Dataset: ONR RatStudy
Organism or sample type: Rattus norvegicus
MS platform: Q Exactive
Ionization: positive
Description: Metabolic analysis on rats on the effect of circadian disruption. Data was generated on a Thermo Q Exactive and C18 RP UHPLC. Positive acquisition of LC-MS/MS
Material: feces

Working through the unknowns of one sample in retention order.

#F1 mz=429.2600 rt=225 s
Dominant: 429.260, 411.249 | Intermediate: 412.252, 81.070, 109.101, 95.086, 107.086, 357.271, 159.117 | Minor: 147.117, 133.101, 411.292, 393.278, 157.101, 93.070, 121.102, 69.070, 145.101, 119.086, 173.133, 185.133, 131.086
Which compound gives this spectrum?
Ion C24H38NaO5+, likely [M+Na]+ of C24H38O5; structure open. Confidence 0.77.
Possible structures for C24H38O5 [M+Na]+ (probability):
- 3beta,7alpha,12alpha-Trihydroxychol-5-en-24-oic Acid, CC(CCC(=O)O)C1CCC2C3C(O)C=C4CC(O)CCC4(C)C3CC(O)C12C (0.18)
- something else (0.82)
Annotated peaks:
- 429.260 C24H38NaO5+ (precursor)
- 411.249 C24H36NaO4+ (loss of H2O)
- 185.133 C14H17+
- 173.133 C13H17+
- 159.117 C12H15+
- 157.101 C12H13+
- 147.117 C11H15+
- 145.101 C11H13+
- 133.101 C10H13+
- 131.086 C10H11+
- 121.102 C9H13+
- 119.086 C9H11+
- 109.101 C8H13+
- 107.086 C8H11+
- 95.086 C7H11+
- 93.070 C7H9+
- 81.070 C6H9+
- 69.070 C5H9+

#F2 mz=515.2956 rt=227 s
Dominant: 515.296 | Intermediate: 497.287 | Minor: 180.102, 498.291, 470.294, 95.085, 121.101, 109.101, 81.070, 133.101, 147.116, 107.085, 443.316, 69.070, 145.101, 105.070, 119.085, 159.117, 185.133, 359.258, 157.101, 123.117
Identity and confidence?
Mass differences fit H2O to 497.287. Candidate ion formulas, none certain: C25H43N2O9+, score 0.81. The first would be C25H42N2O9 as [M+H]+. Under C25H43N2O9+: fragments: 497.287 C25H41N2O8+, 359.258 C23H35O3+, 185.133 C14H17+, 180.102 C10H14NO2+, 159.117 C12H15+, 157.101 C12H13+, 147.116 C11H15+, 145.101 C11H13+, 133.101 C10H13+, 123.117 C9H15+, 121.101 C9H13+, 119.085 C9H11+, 109.101 C8H13+, 107.085 C8H11+, 105.070 C8H9+, 95.085 C7H11+, 81.070 C6H9+, 69.070 C5H9+. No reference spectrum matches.

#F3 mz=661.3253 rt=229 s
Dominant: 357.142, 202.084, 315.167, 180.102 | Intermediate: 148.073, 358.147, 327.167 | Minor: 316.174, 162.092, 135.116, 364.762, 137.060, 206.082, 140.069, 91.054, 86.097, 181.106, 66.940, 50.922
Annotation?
Ion C34H46N4NaO8+, likely [M+Na]+ of C34H46N4O8; structure open. Likely class: Tetrapyrroles and derivatives. Confidence 0.77.
Annotated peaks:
- 206.082 C11H12NO3+
- 202.084 C10H13NNaO2+
- 180.102 C10H14NO2+
- 162.092 C10H12NO+
- 148.073 C7H11NNaO+
- 140.069 C5H11NNaO2+
- 137.060 C8H9O2+
- 135.116 C10H15+
- 91.054 C7H7+
- 86.097 C5H12N+

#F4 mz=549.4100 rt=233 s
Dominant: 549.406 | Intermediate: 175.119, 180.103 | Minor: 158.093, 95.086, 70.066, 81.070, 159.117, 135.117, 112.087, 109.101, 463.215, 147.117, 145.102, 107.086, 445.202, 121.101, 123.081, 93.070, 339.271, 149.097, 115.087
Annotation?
Low-mass fragments fit 159.117 C12H15+, 149.097 C10H13O+, 147.117 C11H15+, 145.102 C11H13+, 135.117 C10H15+, 121.101 C9H13+, 115.087 C5H11N2O+, 109.101 C8H13+, 107.086 C8H11+, 95.086 C7H11+, 93.070 C7H9+, 81.070 C6H9+, 70.066 C4H8N+. Candidate ion formulas, none certain: C28H57N2O8+, score 0.16. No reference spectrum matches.

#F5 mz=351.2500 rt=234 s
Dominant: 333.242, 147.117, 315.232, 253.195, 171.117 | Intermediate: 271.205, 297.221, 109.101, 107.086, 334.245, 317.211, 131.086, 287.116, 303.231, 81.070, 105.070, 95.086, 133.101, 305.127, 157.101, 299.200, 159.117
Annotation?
Low-mass fragments fit 147.117 C11H15+, 133.101 C10H13+, 131.086 C10H11+, 109.101 C8H13+, 107.086 C8H11+, 105.070 C8H9+, 95.086 C7H11+, 81.070 C6H9+. Candidate ion formulas, none certain: C19H36NaO4+, score 0.22. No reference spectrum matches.

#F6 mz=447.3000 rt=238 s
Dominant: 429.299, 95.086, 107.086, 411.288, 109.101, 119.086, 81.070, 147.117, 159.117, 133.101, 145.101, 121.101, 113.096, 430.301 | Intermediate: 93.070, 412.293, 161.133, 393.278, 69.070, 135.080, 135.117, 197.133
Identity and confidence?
Low-mass fragments fit 161.133 C12H17+, 159.117 C12H15+, 147.117 C11H15+, 145.101 C11H13+, 135.117 C10H15+, 133.101 C10H13+, 121.101 C9H13+, 119.086 C9H11+, 109.101 C8H13+, 107.086 C8H11+, 95.086 C7H11+, 93.070 C7H9+, 81.070 C6H9+, 69.070 C5H9+. No confident formula. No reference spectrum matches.

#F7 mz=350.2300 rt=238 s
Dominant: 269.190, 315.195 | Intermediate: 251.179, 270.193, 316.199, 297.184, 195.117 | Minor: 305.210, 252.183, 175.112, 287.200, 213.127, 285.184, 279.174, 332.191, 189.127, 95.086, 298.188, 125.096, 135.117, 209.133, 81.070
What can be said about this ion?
Tentatively CC(C)(O)c1ccc2c(c1)C(O)CC1C(C)(C(=O)O)CCCC21C or a related isomer (C20H28O4, [M+NH4]+). Confidence 0.65.
Possible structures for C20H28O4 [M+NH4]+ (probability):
- CC(C)(O)c1ccc2c(c1)C(O)CC1C(C)(C(=O)O)CCCC21C (0.28)
- CC(CO)c1ccc2c(c1)C(O)CC1C(C)(C(=O)O)CCCC21C (0.12)
- 1beta,7beta-Dihydroxydehydroabietic acid, CC(C)c1ccc2c(c1)C(O)CC1C(C)(C(=O)O)CCC(O)C21C (0.05)
- CC(C)(O)c1ccc2c(c1)CCC1C(C)(C(=O)O)CCC(O)C21C (0.03)
- CC(O)(CO)c1ccc2c(c1)CCC1C(C)(C(=O)O)CCCC21C (0.03)
- something else (0.49)
Annotated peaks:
- 315.195 C20H27O3+ (loss of H2O + NH3)
- 305.210 C19H29O3+ (loss of CH3NO)
- 297.184 C20H25O2+ (loss of 2 H2O + NH3)
- 287.200 C19H27O2+ (loss of CH5NO2)
- 285.184 C19H25O2+ (loss of CH7NO2)
- 269.190 C19H25O+ (loss of CH7NO3)
- 251.179 C19H23+ (loss of CH9NO4)
- 175.112 C12H15O+ (loss of C8H17NO3)

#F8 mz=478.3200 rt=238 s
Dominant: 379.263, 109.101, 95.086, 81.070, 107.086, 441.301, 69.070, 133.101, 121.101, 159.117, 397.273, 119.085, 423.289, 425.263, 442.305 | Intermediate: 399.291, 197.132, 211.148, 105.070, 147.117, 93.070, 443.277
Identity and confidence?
Ion formula probably C27H44NO6+. A better scan would help confirm this. Confidence 0.71.
Annotated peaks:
- 443.277 C27H39O5+ (loss of H2O + NH3)
- 399.291 C26H39O3+ (loss of CH5NO3)
- 397.273 C26H37O3+ (loss of CH7NO3)
- 379.263 C26H35O2+ (loss of CH9NO4)
- 211.148 C16H19+
- 197.132 C15H17+
- 159.117 C12H15+
- 147.117 C11H15+
- 133.101 C10H13+
- 121.101 C9H13+
- 119.085 C9H11+
- 109.101 C8H13+
- 107.086 C8H11+
- 105.070 C8H9+
- 95.086 C7H11+
- 93.070 C7H9+
- 81.070 C6H9+
- 69.070 C5H9+

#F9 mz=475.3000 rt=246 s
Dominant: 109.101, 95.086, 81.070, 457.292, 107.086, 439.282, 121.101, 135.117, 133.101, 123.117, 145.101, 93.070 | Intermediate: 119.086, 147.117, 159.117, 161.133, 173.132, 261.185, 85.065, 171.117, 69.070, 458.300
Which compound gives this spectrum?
Low-mass fragments fit 173.132 C13H17+, 171.117 C13H15+, 161.133 C12H17+, 159.117 C12H15+, 147.117 C11H15+, 145.101 C11H13+, 135.117 C10H15+, 133.101 C10H13+, 123.117 C9H15+, 121.101 C9H13+, 119.086 C9H11+, 109.101 C8H13+, 107.086 C8H11+, 95.086 C7H11+, 93.070 C7H9+, 81.070 C6H9+, 69.070 C5H9+. Candidate ion formulas, none certain: C23H43N2O8+, score 0.40. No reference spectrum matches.

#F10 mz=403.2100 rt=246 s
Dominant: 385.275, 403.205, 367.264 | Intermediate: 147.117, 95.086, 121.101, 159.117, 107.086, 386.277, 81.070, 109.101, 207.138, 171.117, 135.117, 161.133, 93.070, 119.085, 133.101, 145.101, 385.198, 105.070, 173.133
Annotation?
Mass differences fit H2O to 385.198. Low-mass fragments fit 173.133 C13H17+, 171.117 C13H15+, 161.133 C12H17+, 159.117 C12H15+, 147.117 C11H15+, 145.101 C11H13+, 135.117 C10H15+, 133.101 C10H13+, 121.101 C9H13+, 119.085 C9H11+, 109.101 C8H13+, 107.086 C8H11+, 105.070 C8H9+, 95.086 C7H11+, 93.070 C7H9+, 81.070 C6H9+. No confident formula. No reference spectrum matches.

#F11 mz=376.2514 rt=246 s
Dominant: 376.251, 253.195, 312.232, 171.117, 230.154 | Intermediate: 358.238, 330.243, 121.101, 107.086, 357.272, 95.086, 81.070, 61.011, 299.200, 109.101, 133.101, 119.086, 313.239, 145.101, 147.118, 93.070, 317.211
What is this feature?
Ion C22H34NO4+, likely [M+H]+ of C22H33NO4; structure open. Confidence 0.80.
Annotated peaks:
- 376.251 C22H34NO4+ (precursor)
- 358.238 C22H32NO3+ (loss of H2O)
- 330.243 C21H32NO2+ (loss of CH2O2)
- 317.211 C20H29O3+ (loss of C2H5NO)
- 312.232 C21H30NO+ (loss of CH2O2 + H2O)
- 299.200 C20H27O2+ (loss of C2H7NO2)
- 253.195 C19H25+ (loss of C3H9NO4)
- 230.154 C15H20NO+ (loss of C7H14O3)
- 171.117 C13H15+
- 147.118 C11H15+
- 145.101 C11H13+
- 133.101 C10H13+
- 121.101 C9H13+
- 119.086 C9H11+
- 109.101 C8H13+
- 107.086 C8H11+
- 95.086 C7H11+
- 93.070 C7H9+
- 81.070 C6H9+

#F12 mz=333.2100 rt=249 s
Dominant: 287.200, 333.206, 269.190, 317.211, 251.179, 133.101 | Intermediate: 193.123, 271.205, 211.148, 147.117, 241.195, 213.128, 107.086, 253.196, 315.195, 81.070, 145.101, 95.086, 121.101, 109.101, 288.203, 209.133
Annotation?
Low-mass fragments fit 147.117 C11H15+, 145.101 C11H13+, 133.101 C10H13+, 121.101 C9H13+, 109.101 C8H13+, 107.086 C8H11+, 95.086 C7H11+, 81.070 C6H9+. No confident formula. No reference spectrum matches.

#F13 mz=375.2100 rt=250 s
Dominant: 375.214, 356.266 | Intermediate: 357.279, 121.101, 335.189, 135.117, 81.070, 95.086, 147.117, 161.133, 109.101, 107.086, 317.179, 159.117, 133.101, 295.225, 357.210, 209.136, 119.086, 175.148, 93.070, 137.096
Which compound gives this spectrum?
Low-mass fragments fit 161.133 C12H17+, 159.117 C12H15+, 147.117 C11H15+, 135.117 C10H15+, 133.101 C10H13+, 121.101 C9H13+, 119.086 C9H11+, 109.101 C8H13+, 107.086 C8H11+, 95.086 C7H11+, 93.070 C7H9+, 81.070 C6H9+. No confident formula. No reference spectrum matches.

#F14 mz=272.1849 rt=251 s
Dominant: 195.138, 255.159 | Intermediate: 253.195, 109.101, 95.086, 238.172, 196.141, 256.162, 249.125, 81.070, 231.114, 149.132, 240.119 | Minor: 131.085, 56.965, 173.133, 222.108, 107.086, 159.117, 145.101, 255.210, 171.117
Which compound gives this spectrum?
Ion formula probably C14H26NO4+. Confidence 0.80.
Annotated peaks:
- 255.159 C14H23O4+ (loss of NH3)
- 195.138 C12H19O2+ (loss of C2H7NO2)
- 173.133 C13H17+ (loss of CH9NO4)
- 171.117 C13H15+ (loss of CH11NO4)
- 159.117 C12H15+ (loss of C2H11NO4)
- 149.132 C11H17+ (loss of C3H9NO4)
- 145.101 C11H13+ (loss of C3H13NO4)
- 131.085 C10H11+ (loss of C4H15NO4)
- 109.101 C8H13+ (loss of C6H13NO4)
- 107.086 C8H11+ (loss of C6H15NO4)
- 95.086 C7H11+ (loss of C7H15NO4)
- 81.070 C6H9+ (loss of C8H17NO4)

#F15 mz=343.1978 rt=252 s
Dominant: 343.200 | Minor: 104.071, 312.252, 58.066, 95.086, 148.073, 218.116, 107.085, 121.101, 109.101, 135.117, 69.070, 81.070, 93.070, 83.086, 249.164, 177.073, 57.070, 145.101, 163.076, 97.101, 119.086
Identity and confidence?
Ion formula probably C15H27N4O5+. The call may need more than this one scan. Confidence 0.53.
Possible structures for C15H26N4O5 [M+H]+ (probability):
- Val-Pro-Gln, CC(C)C(N)C(=O)N1CCCC1C(=O)NC(CCC(N)=O)C(=O)O (0.12)
- something else (0.88)
Annotated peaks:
- 343.200 C15H27N4O5+ (precursor)
- 163.076 C10H11O2+ (loss of C5H16N4O3)
- 145.101 C11H13+ (loss of C4H14N4O5)
- 135.117 C10H15+
- 121.101 C9H13+
- 119.086 C9H11+
- 109.101 C8H13+
- 107.085 C8H11+
- 104.071 C4H10NO2+
- 97.101 C7H13+
- 95.086 C7H11+
- 93.070 C7H9+
- 83.086 C6H11+
- 81.070 C6H9+
- 69.070 C5H9+
- 58.066 C3H8N+
- 57.070 C4H9+

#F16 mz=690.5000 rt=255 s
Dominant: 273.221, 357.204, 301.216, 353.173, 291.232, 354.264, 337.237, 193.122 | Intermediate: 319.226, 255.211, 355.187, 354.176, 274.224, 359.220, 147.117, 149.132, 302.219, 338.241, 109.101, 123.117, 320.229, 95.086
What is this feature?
Low-mass fragments fit 149.132 C11H17+, 147.117 C11H15+, 123.117 C9H15+, 109.101 C8H13+, 95.086 C7H11+. No confident formula. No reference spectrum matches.

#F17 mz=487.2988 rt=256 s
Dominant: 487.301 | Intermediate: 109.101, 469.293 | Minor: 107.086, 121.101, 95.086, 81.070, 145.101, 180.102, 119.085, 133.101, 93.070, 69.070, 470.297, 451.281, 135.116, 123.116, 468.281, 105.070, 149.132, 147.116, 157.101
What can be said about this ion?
Low-mass fragments fit 157.101 C12H13+, 149.132 C11H17+, 147.116 C11H15+, 145.101 C11H13+, 135.116 C10H15+, 133.101 C10H13+, 123.116 C9H15+, 121.101 C9H13+, 119.085 C9H11+, 109.101 C8H13+, 107.086 C8H11+, 105.070 C8H9+, 95.086 C7H11+, 93.070 C7H9+, 81.070 C6H9+, 69.070 C5H9+. No confident formula. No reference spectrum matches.

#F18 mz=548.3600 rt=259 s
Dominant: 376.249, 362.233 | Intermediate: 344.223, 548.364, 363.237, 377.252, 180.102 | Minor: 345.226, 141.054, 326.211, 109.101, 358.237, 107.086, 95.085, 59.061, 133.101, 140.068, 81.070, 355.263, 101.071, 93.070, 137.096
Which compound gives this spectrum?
Candidate ion formulas, none certain: C31H50NO7+, score 0.52. Under C31H50NO7+: fragment formulas: 376.249 C22H34NO4+, 362.233 C21H32NO4+, 358.237 C22H32NO3+, 344.223 C21H30NO3+, 326.211 C21H28NO2+, 180.102 C10H14NO2+, 141.054 C7H9O3+, 133.101 C10H13+, 109.101 C8H13+, 107.086 C8H11+, 95.085 C7H11+. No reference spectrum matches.

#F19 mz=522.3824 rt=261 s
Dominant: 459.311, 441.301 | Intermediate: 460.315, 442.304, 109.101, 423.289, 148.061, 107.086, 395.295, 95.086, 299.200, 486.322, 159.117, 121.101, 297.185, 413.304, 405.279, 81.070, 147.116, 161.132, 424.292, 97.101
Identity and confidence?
Ion formula probably C30H52NO6+. A better scan would help confirm this. Confidence 0.71.
Annotated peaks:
- 459.311 C28H43O5+ (loss of C2H9NO)
- 441.301 C28H41O4+ (loss of C2H11NO2)
- 423.289 C28H39O3+ (loss of C2H13NO3)
- 413.304 C27H41O3+ (loss of C3H11NO3)
- 405.279 C28H37O2+ (loss of C2H15NO4)
- 395.295 C27H39O2+ (loss of C3H13NO4)
- 161.132 C12H17+
- 159.117 C12H15+
- 148.061 C5H10NO4+
- 147.116 C11H15+
- 121.101 C9H13+
- 109.101 C8H13+
- 107.086 C8H11+
- 97.101 C7H13+
- 95.086 C7H11+
- 81.070 C6H9+

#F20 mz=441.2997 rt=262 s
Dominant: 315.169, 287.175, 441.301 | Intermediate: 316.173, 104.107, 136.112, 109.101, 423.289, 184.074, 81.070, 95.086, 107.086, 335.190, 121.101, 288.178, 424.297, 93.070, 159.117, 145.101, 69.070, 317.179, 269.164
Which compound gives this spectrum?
Ion formula probably C28H41O4+.

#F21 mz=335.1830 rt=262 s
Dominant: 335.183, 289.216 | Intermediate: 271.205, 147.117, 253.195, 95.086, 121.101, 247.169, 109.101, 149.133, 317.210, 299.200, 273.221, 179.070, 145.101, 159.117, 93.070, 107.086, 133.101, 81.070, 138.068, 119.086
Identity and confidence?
Low-mass fragments fit 159.117 C12H15+, 149.133 C11H17+, 147.117 C11H15+, 145.101 C11H13+, 133.101 C10H13+, 121.101 C9H13+, 119.086 C9H11+, 109.101 C8H13+, 107.086 C8H11+, 95.086 C7H11+, 93.070 C7H9+, 81.070 C6H9+. No confident formula. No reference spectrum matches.

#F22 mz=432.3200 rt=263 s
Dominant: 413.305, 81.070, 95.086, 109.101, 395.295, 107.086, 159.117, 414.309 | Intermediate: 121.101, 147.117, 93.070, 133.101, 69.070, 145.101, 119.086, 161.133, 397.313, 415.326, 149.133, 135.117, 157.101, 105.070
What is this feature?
Ion formula probably C27H43O4+. What was isolated is the M+1 isotope of that ion. Confidence 0.83.
